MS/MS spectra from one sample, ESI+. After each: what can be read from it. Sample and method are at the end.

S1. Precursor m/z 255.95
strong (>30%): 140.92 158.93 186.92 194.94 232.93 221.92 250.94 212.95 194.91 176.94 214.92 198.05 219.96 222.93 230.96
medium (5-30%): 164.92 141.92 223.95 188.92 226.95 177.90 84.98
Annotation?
Reads as inorganic or metal-containing ion. Estimated probability 0.65. Retention time: 801 s.

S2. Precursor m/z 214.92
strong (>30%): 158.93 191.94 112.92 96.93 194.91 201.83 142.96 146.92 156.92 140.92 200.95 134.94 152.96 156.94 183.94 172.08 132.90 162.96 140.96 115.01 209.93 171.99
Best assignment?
Reads as inorganic or metal-containing ion. Estimated probability 0.65. Retention time: 802 s.

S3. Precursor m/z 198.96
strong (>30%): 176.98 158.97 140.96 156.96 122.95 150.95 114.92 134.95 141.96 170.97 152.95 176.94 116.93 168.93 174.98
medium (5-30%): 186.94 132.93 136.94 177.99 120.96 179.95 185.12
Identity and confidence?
Reads as inorganic or metal-containing ion. Estimated probability 0.65. Retention time: 802 s.

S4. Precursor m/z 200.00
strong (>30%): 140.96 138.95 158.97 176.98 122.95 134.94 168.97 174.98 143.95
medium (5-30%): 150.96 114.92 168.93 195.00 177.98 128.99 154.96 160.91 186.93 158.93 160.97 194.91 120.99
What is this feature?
Reads as inorganic or metal-containing ion. Estimated probability 0.65. Retention time: 803 s.

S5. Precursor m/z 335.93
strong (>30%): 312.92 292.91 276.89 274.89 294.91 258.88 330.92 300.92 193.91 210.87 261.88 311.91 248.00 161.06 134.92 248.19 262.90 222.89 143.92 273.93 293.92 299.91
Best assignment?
Reads as inorganic or metal-containing ion. Estimated probability 0.65. Retention time: 805 s.

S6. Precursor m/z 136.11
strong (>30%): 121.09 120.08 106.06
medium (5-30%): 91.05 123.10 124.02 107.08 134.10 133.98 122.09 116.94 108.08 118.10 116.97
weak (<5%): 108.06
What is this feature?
Best ion formula, uncertain: C9H14N+. Retention time: 806 s.

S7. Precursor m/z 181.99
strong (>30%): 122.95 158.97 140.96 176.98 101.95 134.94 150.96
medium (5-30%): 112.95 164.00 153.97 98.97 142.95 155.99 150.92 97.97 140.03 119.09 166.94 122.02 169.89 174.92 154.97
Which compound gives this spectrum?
Reads as inorganic or metal-containing ion. Estimated probability 0.65. Retention time: 808 s.

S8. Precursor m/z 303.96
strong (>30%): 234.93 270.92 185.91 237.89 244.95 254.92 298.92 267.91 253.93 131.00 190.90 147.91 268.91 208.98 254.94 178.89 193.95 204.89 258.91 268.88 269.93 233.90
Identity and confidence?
Reads as inorganic or metal-containing ion. Estimated probability 0.65. Retention time: 810 s.

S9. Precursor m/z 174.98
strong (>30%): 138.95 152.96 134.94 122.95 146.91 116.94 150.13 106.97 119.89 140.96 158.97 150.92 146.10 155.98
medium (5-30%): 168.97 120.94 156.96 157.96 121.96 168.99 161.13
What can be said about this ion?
Reads as inorganic or metal-containing ion. Estimated probability 0.65. Retention time: 810 s.

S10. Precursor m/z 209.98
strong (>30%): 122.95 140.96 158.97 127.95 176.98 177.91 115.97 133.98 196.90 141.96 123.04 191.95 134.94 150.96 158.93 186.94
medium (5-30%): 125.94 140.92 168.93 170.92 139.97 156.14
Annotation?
Reads as inorganic or metal-containing ion. Estimated probability 0.65. Retention time: 811 s.

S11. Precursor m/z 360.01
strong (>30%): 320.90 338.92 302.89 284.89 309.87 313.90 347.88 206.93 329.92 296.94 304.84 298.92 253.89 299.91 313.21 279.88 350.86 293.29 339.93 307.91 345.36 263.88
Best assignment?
Reads as inorganic or metal-containing ion. Estimated probability 0.65. Retention time: 812 s.

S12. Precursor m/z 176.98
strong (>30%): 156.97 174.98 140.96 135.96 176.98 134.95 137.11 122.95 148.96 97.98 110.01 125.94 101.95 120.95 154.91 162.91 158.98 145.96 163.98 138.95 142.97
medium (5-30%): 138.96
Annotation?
Reads as inorganic or metal-containing ion. Estimated probability 0.65. Retention time: 812 s.

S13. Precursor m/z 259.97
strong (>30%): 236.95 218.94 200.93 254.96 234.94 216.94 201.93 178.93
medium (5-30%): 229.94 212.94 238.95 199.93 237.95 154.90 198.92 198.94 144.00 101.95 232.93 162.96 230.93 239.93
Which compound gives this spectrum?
Reads as inorganic or metal-containing ion. Estimated probability 0.65. Retention time: 813 s.

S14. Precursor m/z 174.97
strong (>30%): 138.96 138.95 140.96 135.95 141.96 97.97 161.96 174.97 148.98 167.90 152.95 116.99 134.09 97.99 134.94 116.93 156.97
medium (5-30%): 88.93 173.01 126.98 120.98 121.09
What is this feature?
Reads as inorganic or metal-containing ion. Estimated probability 0.65. Retention time: 815 s.

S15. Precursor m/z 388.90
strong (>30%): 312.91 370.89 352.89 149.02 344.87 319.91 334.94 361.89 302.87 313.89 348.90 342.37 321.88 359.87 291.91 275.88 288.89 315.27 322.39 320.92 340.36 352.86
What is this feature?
Reads as inorganic or metal-containing ion. Estimated probability 0.65. Retention time: 816 s.

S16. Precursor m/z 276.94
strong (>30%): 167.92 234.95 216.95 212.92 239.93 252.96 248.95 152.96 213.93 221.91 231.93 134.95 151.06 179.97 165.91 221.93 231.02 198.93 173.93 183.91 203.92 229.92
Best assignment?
Reads as inorganic or metal-containing ion. Estimated probability 0.65. Retention time: 819 s.

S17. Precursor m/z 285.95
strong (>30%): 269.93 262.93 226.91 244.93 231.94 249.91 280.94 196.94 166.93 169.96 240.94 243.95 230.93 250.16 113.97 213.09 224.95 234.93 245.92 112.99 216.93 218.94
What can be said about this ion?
Reads as inorganic or metal-containing ion. Estimated probability 0.65. Retention time: 820 s.

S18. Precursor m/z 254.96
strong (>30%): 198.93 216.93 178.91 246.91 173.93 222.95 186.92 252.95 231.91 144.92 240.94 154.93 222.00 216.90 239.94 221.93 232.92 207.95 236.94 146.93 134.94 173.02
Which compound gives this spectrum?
Reads as inorganic or metal-containing ion. Estimated probability 0.65. Retention time: 821 s.

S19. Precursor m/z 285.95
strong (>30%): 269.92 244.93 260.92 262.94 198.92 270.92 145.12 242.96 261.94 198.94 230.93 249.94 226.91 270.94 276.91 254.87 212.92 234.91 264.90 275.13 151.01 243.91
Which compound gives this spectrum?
Reads as inorganic or metal-containing ion. Estimated probability 0.65. Retention time: 822 s.

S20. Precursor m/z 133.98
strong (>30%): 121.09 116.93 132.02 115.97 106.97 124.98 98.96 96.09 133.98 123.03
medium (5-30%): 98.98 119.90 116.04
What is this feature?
Reads as inorganic or metal-containing ion. A better scan would help confirm this. Estimated probability 0.57. Retention time: 824 s.

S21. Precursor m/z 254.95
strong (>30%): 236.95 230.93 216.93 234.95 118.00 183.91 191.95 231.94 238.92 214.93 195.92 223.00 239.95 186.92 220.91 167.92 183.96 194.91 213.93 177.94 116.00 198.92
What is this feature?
Reads as inorganic or metal-containing ion. Estimated probability 0.65. Retention time: 826 s.

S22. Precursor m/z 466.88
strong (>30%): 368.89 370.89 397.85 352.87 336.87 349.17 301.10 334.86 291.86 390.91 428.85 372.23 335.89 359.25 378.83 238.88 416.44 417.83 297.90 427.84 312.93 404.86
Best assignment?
Reads as inorganic or metal-containing ion. Estimated probability 0.65. Retention time: 826 s.

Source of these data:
Sample origin: Homo sapiens
Mass spectrometer: maXis
Clinical group: cystic fibrosis
Material: sputum
Method: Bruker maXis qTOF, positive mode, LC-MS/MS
Extract: ethyl acetate then methanol
Dataset: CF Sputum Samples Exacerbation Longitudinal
Tags: cystic fibrosis, sputum
Accession: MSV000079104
